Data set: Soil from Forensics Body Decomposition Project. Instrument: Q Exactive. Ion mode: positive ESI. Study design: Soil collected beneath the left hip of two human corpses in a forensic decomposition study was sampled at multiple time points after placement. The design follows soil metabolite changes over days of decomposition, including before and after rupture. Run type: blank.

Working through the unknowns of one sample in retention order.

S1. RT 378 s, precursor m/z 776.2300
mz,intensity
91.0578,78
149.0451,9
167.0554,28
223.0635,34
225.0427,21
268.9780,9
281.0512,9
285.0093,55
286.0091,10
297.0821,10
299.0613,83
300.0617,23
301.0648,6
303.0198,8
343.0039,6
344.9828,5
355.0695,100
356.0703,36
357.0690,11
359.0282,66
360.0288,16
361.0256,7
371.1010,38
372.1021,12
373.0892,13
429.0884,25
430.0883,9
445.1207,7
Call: Likely siloxane background ion. Estimated probability 0.95.

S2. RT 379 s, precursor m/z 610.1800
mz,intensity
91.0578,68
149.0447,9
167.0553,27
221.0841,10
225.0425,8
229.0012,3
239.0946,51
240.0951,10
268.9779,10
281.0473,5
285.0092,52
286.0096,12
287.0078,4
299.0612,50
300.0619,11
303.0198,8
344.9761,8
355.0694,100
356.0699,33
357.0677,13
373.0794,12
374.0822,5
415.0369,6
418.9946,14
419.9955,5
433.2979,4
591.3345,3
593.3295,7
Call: Likely siloxane background ion. Estimated probability 0.95.

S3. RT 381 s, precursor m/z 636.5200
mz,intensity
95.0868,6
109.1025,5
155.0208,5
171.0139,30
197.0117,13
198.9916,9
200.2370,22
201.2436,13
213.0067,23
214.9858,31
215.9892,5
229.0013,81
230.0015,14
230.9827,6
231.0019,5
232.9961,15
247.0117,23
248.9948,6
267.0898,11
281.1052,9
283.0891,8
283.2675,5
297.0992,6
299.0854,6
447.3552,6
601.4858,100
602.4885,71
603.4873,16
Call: Tentative composition C38H70NO6+.

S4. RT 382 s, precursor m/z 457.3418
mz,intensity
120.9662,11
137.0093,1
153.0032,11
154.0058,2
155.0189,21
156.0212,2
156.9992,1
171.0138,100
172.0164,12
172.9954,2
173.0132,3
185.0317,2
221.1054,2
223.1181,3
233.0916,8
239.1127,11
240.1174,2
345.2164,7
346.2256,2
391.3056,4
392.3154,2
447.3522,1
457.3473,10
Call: Ion formula C24H51NaO4P+; adduct and structure open. A better scan would help confirm this. Some main peaks are unassigned, so the spectrum may be mixed.

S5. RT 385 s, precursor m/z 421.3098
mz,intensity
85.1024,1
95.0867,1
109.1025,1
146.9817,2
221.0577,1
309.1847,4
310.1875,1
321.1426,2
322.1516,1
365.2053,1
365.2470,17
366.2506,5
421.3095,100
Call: Precursor loses C4H8 to 365.2470. Tentative formulas, best first: C29H41O2+ 0.32.

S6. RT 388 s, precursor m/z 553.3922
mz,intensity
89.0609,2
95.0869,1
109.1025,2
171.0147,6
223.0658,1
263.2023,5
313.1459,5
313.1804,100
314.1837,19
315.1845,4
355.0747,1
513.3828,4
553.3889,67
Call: Ion C30H58NaO5S+, likely [M+Na]+ of C30H58O5S; structure open. Estimated probability 0.70.
Chance of each structure for C30H58O5S [M+Na]+: 0.37 Didodecyl 3,3'-sulphinylbispropionate, CCCCCCCCCCCCOC(=O)CC[S+]([O-])CCC(=O)OCCCCCCCCCCCC; 0.63 none of these
Annotated peaks: 263.2023 = C17H27O2+; 313.1459 = C14H26NaO4S+; 313.1804 = C15H30NaO3S+; 553.3889 = C30H58NaO5S+ (precursor)

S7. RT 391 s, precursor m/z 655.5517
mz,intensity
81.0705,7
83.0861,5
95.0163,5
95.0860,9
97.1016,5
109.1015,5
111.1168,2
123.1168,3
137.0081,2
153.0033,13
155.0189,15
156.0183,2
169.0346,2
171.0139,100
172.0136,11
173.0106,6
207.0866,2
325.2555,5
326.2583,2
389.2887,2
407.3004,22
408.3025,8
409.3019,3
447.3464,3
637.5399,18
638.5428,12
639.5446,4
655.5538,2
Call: Small ions: 109.1015 C8H13+, 95.0860 C7H11+, 81.0705 C6H9+.

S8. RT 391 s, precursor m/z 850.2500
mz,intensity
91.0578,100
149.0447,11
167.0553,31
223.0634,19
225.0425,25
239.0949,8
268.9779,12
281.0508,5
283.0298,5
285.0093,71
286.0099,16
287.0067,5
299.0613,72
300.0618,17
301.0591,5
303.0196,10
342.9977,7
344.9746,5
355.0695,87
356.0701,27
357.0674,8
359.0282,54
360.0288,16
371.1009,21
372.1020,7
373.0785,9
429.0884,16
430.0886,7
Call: Likely siloxane background ion. Estimated probability 0.95.

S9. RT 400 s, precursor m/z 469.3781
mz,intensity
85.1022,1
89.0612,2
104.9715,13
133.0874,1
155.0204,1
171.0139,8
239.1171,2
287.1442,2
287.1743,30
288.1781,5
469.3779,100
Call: Ion C26H55NaO3P+, likely [M+Na]+ of C26H55O3P; structure open. Estimated probability 0.82.
Chance of each structure for C26H55O3P [M+Na]+: 0.33 ditridecyl hydrogen phosphite, CCCCCCCCCCCCCOP(O)OCCCCCCCCCCCCC; 0.11 bis(11-methyldodecyl) hydrogen phosphite, CC(C)CCCCCCCCCCOP(O)OCCCCCCCCCCC(C)C; 0.56 none of these
Annotated peaks: 104.9715 = H3NaO3P+; 287.1743 = C13H29NaO3P+ loss of C13H26; 469.3779 = C26H55NaO3P+ (precursor)

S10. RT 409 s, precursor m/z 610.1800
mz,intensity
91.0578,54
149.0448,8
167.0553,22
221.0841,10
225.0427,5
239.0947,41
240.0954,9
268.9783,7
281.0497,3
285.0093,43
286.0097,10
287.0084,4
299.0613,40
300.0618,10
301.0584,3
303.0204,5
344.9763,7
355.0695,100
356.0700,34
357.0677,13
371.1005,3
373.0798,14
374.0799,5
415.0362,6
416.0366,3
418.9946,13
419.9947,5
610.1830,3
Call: Likely siloxane background ion. Estimated probability 0.95.

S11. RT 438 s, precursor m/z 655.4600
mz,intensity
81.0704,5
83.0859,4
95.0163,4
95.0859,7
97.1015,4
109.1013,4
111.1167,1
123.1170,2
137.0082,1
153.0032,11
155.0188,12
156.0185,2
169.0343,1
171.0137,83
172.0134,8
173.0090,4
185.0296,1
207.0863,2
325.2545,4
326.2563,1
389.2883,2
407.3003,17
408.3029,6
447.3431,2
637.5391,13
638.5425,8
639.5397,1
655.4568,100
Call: Small ions: 95.0859 C7H11+, 81.0704 C6H9+.

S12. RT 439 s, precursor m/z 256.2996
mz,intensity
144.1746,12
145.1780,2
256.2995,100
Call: Ion formula C17H38N+; adduct and structure open. Class: Organonitrogen compounds. Estimated probability 1.00.
Annotated peaks: 144.1746 = C9H22N+ loss of C8H16; 256.2995 = C17H38N+ (precursor)

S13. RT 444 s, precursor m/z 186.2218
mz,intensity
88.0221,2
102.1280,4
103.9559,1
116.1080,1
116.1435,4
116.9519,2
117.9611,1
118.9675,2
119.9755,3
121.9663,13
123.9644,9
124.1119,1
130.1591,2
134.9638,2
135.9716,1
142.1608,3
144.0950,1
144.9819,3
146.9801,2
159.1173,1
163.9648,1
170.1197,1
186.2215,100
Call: Tentative composition C12H28N+. Possibly formed in the source.

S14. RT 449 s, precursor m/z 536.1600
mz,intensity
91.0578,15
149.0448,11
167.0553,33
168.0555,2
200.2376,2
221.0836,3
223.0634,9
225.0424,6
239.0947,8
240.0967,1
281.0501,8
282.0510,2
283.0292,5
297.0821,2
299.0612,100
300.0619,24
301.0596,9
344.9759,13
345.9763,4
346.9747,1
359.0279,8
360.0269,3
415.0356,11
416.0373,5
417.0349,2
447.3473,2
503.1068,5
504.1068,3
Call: Likely siloxane background ion. Estimated probability 0.95.

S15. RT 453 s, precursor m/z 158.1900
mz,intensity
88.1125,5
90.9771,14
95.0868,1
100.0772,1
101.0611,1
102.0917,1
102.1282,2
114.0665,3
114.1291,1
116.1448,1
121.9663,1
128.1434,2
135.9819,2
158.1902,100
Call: Tentative composition C10H24N+. A better scan would help confirm this.
